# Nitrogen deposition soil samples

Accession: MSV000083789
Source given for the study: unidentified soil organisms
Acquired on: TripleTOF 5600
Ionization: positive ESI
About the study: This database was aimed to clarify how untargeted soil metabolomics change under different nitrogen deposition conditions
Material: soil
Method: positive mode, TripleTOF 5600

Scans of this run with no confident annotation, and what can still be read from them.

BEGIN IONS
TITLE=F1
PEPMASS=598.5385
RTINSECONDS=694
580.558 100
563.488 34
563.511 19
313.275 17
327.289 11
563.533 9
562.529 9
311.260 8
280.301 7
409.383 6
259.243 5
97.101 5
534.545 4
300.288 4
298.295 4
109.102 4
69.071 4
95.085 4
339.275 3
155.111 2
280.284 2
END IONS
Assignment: Ion formula probably C36H72NO5+. Some main peaks are unassigned, so the spectrum may be mixed.

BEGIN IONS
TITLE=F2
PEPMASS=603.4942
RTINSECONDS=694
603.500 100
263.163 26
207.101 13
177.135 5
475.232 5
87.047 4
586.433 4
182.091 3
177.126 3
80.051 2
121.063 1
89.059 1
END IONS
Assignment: Ion formula probably C38H67O5+. This scan alone may not settle the call. Confidence 0.72.

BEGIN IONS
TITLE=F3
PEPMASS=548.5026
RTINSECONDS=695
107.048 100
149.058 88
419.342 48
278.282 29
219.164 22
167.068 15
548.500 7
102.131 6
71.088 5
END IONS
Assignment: Ion formula C35H66NO3+; adduct and structure open. This scan alone may not settle the call.

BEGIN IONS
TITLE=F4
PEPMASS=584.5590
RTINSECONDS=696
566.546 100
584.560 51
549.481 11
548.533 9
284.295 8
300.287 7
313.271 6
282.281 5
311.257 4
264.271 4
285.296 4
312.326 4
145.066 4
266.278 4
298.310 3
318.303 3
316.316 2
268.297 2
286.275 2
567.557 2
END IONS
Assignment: Likely formula C36H73NO4 ([M+H]+, ion C36H74NO4+). Likely class: Sphingolipids. Confidence 0.97.

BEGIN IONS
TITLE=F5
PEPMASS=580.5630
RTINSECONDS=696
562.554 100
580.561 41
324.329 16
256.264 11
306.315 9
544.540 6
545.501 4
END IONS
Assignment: A weak lead: Cer 37:1;O2, C37H73NO3, [M+H]+. Confidence 0.54.

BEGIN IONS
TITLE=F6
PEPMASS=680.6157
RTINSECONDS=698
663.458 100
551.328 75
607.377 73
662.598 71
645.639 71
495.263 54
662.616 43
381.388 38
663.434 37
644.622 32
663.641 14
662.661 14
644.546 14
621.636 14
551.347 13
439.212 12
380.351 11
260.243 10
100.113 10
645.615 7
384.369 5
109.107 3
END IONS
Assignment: Ion formula probably C42H82NO5+. This scan alone may not settle the call. Some main peaks are unassigned, so the spectrum may be mixed.

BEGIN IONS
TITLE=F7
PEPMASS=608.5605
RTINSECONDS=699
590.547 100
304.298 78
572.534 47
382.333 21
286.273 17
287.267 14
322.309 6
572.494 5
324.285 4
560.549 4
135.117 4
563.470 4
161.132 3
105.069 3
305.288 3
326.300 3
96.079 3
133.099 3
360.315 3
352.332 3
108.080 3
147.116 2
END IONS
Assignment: Probably Cer 38:2;O3, C38H73NO4, as [M+H]+. Confidence 0.83.

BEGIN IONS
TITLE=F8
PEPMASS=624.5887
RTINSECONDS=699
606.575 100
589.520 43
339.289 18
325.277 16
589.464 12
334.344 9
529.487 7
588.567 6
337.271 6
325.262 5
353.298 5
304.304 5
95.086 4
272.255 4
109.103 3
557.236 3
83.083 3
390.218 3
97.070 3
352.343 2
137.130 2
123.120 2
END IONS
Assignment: Ion formula C39H78NO4+; adduct and structure open. This scan alone may not settle the call.
